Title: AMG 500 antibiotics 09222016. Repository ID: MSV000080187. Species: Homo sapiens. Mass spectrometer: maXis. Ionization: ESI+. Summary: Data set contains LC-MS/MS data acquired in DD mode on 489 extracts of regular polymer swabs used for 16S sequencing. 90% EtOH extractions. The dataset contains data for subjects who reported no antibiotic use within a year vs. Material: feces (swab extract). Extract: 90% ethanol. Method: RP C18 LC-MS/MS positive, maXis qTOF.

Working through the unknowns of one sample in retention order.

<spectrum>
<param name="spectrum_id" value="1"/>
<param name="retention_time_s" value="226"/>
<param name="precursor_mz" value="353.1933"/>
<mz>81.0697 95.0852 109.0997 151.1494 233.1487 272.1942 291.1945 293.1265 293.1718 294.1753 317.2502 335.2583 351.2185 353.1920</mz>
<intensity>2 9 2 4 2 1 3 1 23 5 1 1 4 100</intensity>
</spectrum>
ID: Best ion formula, uncertain: C17H30NaO6+. A better scan would help confirm this. Confidence 0.83.
Peak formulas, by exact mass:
m/z 81.0697 C6H9+
m/z 95.0852 C7H11+
m/z 291.1945 C16H28NaO3+
m/z 293.1718 C15H26NaO4+
m/z 353.1920 precursor

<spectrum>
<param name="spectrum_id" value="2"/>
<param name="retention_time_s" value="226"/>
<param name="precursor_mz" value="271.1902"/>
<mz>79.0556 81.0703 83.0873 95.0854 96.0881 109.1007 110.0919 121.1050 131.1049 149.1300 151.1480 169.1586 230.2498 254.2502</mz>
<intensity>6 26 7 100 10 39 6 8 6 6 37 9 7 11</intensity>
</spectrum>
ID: Best ion formula, uncertain: C15H27O4+. A better scan would help confirm this. Confidence 0.82.
Peak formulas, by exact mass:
m/z 81.0703 C6H9+
m/z 95.0854 C7H11+
m/z 109.1007 C8H13+
m/z 151.1480 C11H19+
m/z 169.1586 C11H21O+

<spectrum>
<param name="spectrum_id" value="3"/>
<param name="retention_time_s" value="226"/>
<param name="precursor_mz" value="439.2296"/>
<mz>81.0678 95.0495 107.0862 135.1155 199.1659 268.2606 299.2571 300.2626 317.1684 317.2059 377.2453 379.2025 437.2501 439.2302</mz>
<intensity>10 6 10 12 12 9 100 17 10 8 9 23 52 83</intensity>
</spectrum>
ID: Best ion formula, uncertain: C21H36NaO8+.

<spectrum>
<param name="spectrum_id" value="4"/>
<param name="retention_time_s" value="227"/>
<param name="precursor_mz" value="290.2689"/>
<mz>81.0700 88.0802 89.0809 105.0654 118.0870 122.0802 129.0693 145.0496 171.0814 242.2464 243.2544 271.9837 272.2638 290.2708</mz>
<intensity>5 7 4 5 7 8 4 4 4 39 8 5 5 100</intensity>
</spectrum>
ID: Likely formula C16H35NO3 ([M+H]+, ion C16H36NO3+). A better scan would help confirm this. Confidence 0.80.
Peak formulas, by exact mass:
m/z 81.0700 C6H9+
m/z 118.0870 C5H12NO2+
m/z 122.0802 C4H12NO3+
m/z 242.2464 C15H32NO+
m/z 290.2708 precursor

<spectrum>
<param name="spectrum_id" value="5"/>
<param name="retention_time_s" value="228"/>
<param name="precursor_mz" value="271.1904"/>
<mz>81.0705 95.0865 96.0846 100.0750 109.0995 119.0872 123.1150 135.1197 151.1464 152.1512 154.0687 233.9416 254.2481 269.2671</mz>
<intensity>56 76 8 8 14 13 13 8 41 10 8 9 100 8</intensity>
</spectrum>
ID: Ion formula C15H27O4+; adduct and structure open. A better scan would help confirm this. Some main peaks are unassigned, so the spectrum may be mixed.

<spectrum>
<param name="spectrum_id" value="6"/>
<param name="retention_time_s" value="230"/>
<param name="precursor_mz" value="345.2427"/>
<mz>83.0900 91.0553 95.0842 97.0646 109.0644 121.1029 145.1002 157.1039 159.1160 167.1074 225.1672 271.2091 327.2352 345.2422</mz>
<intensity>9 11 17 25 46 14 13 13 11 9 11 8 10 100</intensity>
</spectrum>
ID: Ion formula C22H33O3+; adduct and structure open.

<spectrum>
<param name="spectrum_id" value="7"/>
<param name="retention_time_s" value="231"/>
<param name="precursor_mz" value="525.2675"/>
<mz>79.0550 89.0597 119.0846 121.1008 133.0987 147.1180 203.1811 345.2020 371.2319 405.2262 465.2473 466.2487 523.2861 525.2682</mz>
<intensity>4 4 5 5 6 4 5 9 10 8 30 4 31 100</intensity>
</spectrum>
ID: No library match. No formula scored well. Losses from the precursor: C2H4O2 to 465.2473. Small ions: 121.1008 C9H13+, 119.0846 C9H11+, 89.0597 C4H9O2+, 79.0550 C6H7+.

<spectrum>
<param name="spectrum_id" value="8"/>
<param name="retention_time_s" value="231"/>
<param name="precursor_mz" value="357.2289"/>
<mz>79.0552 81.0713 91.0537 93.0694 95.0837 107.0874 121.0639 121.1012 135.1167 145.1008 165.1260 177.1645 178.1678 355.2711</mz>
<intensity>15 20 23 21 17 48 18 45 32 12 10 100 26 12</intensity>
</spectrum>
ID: Best ion formula, uncertain: C19H33O6+. A better scan would help confirm this. Confidence 0.86.
Peak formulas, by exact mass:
m/z 79.0552 C6H7+
m/z 91.0537 C7H7+
m/z 93.0694 C7H9+
m/z 121.0639 C8H9O+
m/z 121.1012 C9H13+
m/z 135.1167 C10H15+
m/z 145.1008 C11H13+
m/z 177.1645 C13H21+
Possible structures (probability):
0.30 CC1=C(CCC(C)OC2OC(CO)C(O)C(O)C2O)C(C)(C)CC(O)C1 as [M+H-H2O]+
0.04 5,7-Megastigmadien-9-ol glucoside, CC1=C(C=CC(C)OC2OC(CO)C(O)C(O)C2O)C(C)(C)CCC1 as [M+H]+
0.66 not listed

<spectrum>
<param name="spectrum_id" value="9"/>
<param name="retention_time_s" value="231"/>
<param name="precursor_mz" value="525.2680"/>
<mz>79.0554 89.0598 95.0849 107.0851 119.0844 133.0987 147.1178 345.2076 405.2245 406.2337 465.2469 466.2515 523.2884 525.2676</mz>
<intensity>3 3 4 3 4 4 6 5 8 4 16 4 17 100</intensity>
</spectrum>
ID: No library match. No formula scored well. Losses from the precursor: C2H4O2 to 465.2469. Small ions: 107.0851 C8H11+, 95.0849 C7H11+, 89.0598 C4H9O2+. Often a marker: 89.0598 (polyethylene glycol unit); isomers are possible.

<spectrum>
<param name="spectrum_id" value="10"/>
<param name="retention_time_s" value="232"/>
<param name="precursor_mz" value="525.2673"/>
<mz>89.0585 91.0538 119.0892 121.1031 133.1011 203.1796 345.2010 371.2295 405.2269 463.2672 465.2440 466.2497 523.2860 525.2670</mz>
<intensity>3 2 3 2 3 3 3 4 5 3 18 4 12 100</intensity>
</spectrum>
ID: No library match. No formula scored well. Small ions: 133.1011 C10H13+, 91.0538 C7H7+.

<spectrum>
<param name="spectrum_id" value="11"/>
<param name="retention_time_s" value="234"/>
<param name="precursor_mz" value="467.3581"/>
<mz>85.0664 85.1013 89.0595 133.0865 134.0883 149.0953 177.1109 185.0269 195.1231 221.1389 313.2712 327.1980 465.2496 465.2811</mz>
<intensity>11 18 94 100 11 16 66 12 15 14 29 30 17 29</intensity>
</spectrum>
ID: Likely formula C24H50O8 ([M+H]+, ion C24H51O8+). Confidence 0.80.
Peak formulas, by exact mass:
m/z 85.1013 C6H13+
m/z 89.0595 C4H9O2+
m/z 133.0865 C6H13O3+
m/z 149.0953 C10H13O+
m/z 195.1231 C8H19O5+
m/z 221.1389 C10H21O5+
Possible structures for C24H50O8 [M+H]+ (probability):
0.21 CCCCCCCCCCOCCOCCOCCOCCOCCOCCOCCO
0.08 OCCOCCOCCOCCCCCCCCCCCCOCCOCCOCCO
0.71 not listed

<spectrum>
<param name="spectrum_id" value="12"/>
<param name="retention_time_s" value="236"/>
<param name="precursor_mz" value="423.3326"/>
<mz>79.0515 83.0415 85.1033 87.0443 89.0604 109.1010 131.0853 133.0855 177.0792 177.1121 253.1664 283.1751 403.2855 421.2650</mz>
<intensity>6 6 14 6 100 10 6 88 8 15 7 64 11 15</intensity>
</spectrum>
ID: Tentatively CCCCCCCCCCOCCOCCOCCOCCOCCOCCO or a related isomer (C22H46O7, [M+H]+). Class: Organooxygen compounds. Confidence 0.59.
Peak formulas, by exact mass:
m/z 87.0443 C4H7O2+
m/z 89.0604 C4H9O2+
m/z 109.1010 C8H13+
m/z 131.0853 C10H11+
m/z 133.0855 C6H13O3+
m/z 177.1121 C8H17O4+
m/z 283.1751 C12H27O7+
Possible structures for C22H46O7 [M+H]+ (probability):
0.59 CCCCCCCCCCOCCOCCOCCOCCOCCOCCO
0.05 CCCCCC(CCC)COCCOCCOCCOCCOCCOCCO
0.36 not listed

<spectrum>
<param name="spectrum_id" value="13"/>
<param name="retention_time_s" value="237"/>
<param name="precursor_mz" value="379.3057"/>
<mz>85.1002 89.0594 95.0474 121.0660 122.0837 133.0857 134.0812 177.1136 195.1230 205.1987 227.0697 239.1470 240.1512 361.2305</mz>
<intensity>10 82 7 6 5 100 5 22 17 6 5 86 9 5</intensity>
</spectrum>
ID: Likely formula C20H42O6 ([M+H]+, ion C20H43O6+). A better scan would help confirm this. Confidence 0.79.
Peak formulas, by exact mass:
m/z 85.1002 C6H13+
m/z 89.0594 C4H9O2+
m/z 133.0857 C6H13O3+
m/z 195.1230 C8H19O5+
Possible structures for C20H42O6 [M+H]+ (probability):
0.31 2-[2-[2-[2-(2-decoxyethoxy)ethoxy]ethoxy]ethoxy]ethanol, CCCCCCCCCCOCCOCCOCCOCCOCCO
0.07 CCCCCCC(C)CCOCCOCCOCCOCCOCCO
0.04 CC(C)CCCCCCCOCCOCCOCCOCCOCCO
0.03 CCCCCCCC(C)COCCOCCOCCOCCOCCO
0.55 not listed

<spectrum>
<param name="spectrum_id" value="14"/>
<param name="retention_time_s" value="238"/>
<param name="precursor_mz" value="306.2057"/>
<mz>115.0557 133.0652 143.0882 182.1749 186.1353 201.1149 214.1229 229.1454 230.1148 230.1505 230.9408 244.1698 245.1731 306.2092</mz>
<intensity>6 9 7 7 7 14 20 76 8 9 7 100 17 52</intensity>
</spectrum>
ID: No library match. Tentative formulas, best first: C18H28NO3+ (40% of fragment height).

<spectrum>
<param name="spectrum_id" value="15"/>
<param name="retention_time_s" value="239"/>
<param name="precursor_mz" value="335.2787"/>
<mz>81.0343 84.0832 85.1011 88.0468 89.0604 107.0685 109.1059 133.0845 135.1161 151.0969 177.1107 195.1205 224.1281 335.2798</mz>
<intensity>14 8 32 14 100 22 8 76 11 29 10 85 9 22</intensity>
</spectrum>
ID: Best ion formula, uncertain: C18H39O5+. A better scan would help confirm this.

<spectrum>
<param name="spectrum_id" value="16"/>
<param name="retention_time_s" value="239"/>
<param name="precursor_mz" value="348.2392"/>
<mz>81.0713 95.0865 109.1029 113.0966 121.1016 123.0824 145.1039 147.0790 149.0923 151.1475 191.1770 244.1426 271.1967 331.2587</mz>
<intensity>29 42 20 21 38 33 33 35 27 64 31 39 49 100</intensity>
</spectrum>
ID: Best ion formula, uncertain: C17H34NO6+. A better scan would help confirm this. Some main peaks are unassigned, so the spectrum may be mixed.

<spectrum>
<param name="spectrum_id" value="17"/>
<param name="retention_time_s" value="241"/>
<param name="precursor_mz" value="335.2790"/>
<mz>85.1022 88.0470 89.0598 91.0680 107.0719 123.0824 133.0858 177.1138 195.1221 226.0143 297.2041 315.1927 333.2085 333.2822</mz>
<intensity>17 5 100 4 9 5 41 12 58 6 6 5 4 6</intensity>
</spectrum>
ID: Tentatively 2-[2-[2-(2-decoxyethoxy)ethoxy]ethoxy]ethanol, CCCCCCCCCCOCCOCCOCCOCCO or a related isomer (C18H38O5, [M+H]+). Class: Organooxygen compounds. A better scan would help confirm this. Confidence 0.51.
Peak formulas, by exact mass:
m/z 195.1221 C8H19O5+
Possible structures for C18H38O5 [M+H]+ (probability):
0.51 2-[2-[2-(2-decoxyethoxy)ethoxy]ethoxy]ethanol, CCCCCCCCCCOCCOCCOCCOCCO
0.05 2-[2-[2-[2-(3-methylnonoxy)ethoxy]ethoxy]ethoxy]ethanol, CCCCCCC(C)CCOCCOCCOCCOCCO
0.03 2-[2-[2-[2-(2-methylnonoxy)ethoxy]ethoxy]ethoxy]ethanol, CCCCCCCC(C)COCCOCCOCCOCCO
0.41 not listed

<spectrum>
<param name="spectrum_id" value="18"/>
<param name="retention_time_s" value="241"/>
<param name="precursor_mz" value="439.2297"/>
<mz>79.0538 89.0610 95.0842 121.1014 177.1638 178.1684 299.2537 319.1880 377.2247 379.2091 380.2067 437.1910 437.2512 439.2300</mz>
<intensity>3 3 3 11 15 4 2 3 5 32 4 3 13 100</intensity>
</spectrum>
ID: Likely formula C21H36O8 ([M+Na]+, ion C21H36NaO8+). Confidence 0.86.
Peak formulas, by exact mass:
m/z 79.0538 C6H7+
m/z 121.1014 C9H13+
m/z 177.1638 C13H21+
m/z 319.1880 C17H28NaO4+
m/z 379.2091 C19H32NaO6+
m/z 439.2300 precursor

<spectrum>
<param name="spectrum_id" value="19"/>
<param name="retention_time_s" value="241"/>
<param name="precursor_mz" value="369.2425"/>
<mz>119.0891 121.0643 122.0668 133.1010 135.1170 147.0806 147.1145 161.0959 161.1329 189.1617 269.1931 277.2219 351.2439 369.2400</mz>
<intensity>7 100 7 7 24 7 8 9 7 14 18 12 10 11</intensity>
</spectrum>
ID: Best ion formula, uncertain: C24H33O3+. A better scan would help confirm this. Confidence 0.79.
Peak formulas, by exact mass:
m/z 121.0643 C8H9O+
m/z 133.1010 C10H13+
m/z 135.1170 C10H15+
m/z 147.0806 C10H11O+
m/z 161.0959 C11H13O+
m/z 161.1329 C12H17+
m/z 369.2400 precursor
Possible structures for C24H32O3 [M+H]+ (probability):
0.10 CCC=CCOC1CC2C(CCC3(C)C(=O)CCC23)C2(C)C=CC(=O)C=C12
0.07 C=CCC1CC2=CC(=O)C=CC2(C)C2CCC3(C)C(OC(C)=O)CCC3C12
0.05 3-Oxochola-1,4,6-trien-24-oic acid, CC(CCC(=O)O)C1CCC2C3C=CC4=CC(=O)C=CC4(C)C3CCC12C
0.78 not listed

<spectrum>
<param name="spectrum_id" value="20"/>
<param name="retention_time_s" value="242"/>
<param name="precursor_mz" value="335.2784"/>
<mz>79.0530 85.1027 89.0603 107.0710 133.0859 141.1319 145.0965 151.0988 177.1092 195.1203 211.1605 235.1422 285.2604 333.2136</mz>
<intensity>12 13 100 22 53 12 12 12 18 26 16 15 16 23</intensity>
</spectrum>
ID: Best ion formula, uncertain: C18H39O5+.

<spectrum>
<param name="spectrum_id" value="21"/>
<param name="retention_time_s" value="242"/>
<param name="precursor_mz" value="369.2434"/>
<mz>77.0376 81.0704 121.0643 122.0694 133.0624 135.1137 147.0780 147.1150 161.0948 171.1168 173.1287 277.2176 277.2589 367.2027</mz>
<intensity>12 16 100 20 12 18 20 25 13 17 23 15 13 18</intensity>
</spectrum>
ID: Ion formula C24H33O3+; adduct and structure open. A better scan would help confirm this.

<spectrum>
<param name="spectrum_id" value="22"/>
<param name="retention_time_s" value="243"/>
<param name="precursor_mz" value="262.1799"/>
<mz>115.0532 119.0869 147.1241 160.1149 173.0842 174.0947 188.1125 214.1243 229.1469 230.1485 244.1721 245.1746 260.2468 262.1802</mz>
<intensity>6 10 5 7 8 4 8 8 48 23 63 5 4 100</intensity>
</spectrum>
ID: Best ion formula, uncertain: C16H24NO2+. A better scan would help confirm this.

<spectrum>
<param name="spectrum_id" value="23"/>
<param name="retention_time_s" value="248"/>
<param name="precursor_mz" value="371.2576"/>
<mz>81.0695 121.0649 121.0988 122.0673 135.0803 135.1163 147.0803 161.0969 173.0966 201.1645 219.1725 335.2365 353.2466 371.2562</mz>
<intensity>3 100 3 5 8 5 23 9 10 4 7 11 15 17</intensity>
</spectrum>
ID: [M+H]+ of C24H34O3; best candidate, uncertain: 3-Oxochola-1,4-dien-24-oic Acid, CC(CCC(=O)O)C1CCC2C3CCC4=CC(=O)C=CC4(C)C3CCC12C. Class: Steroids and steroid derivatives. Confidence 0.63.
Peak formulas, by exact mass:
m/z 121.0649 C8H9O+
m/z 135.0803 C9H11O+
m/z 135.1163 C10H15+
m/z 147.0803 C10H11O+
m/z 161.0969 C11H13O+
m/z 173.0966 C12H13O+
m/z 201.1645 C15H21+
m/z 335.2365 C24H31O+
m/z 353.2466 C24H33O2+
m/z 371.2562 precursor
Possible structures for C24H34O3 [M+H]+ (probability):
0.63 3-Oxochola-1,4-dien-24-oic Acid, CC(CCC(=O)O)C1CCC2C3CCC4=CC(=O)C=CC4(C)C3CCC12C
0.37 not listed

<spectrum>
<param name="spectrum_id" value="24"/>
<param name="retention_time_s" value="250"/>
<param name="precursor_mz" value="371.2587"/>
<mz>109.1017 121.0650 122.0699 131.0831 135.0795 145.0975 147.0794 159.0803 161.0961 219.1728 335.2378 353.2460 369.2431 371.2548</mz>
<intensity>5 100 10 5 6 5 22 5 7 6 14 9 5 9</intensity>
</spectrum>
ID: [M+H]+ of C24H34O3; best candidate, uncertain: 3-Oxochola-1,4-dien-24-oic Acid, CC(CCC(=O)O)C1CCC2C3CCC4=CC(=O)C=CC4(C)C3CCC12C. Class: Steroids and steroid derivatives. Confidence 0.58.
Peak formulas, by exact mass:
m/z 109.1017 C8H13+
m/z 121.0650 C8H9O+
m/z 135.0795 C9H11O+
m/z 159.0803 C11H11O+
m/z 161.0961 C11H13O+
m/z 335.2378 C24H31O+
m/z 353.2460 C24H33O2+
m/z 371.2548 precursor
Possible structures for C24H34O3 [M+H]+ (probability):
0.58 3-Oxochola-1,4-dien-24-oic Acid, CC(CCC(=O)O)C1CCC2C3CCC4=CC(=O)C=CC4(C)C3CCC12C
0.42 not listed

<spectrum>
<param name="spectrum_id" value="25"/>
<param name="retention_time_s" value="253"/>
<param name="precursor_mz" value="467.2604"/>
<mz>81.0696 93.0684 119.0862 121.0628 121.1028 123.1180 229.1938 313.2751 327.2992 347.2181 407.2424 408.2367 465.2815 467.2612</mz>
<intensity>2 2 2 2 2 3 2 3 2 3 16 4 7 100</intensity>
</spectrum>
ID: Best ion formula, uncertain: C23H40NaO8+. Confidence 0.83.
Peak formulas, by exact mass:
m/z 81.0696 C6H9+
m/z 119.0862 C9H11+
m/z 121.0628 C6H10NaO+
m/z 313.2751 C19H37O3+
m/z 347.2181 C19H32NaO4+
m/z 467.2612 precursor

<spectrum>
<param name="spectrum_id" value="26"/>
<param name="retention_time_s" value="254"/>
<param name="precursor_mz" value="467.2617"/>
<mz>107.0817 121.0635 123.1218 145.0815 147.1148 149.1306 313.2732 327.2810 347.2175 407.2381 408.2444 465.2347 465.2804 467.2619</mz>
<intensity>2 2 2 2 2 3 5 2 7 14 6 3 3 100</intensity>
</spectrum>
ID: Best ion formula, uncertain: C23H40NaO8+. Confidence 0.84.
Peak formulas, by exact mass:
m/z 313.2732 C19H37O3+
m/z 347.2175 C19H32NaO4+
m/z 407.2381 C21H36NaO6+
m/z 467.2619 precursor

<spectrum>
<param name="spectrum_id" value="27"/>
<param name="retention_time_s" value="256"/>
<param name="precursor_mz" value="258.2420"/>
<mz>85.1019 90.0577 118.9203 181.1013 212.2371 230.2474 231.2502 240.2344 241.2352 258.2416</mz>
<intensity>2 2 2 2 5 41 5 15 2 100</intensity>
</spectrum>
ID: Best ion formula, uncertain: C15H32NO2+. A better scan would help confirm this. Confidence 0.73.
Peak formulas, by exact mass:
m/z 85.1019 C6H13+
m/z 212.2371 C14H30N+
m/z 230.2474 C14H32NO+
m/z 258.2416 precursor

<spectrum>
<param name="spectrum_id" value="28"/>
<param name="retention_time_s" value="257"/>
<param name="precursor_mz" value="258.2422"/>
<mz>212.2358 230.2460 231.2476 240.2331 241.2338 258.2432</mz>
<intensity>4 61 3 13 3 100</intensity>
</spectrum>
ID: Best ion formula, uncertain: C15H32NO2+. A better scan would help confirm this.

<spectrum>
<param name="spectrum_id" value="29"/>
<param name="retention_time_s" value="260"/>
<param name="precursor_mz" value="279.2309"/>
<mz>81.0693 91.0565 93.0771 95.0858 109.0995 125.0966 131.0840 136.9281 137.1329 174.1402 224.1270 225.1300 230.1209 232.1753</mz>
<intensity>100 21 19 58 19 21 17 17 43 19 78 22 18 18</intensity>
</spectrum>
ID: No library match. No formula scored well. Small ions: 137.1329 C10H17+, 125.0966 C8H13O+, 95.0858 C7H11+, 81.0693 C6H9+.
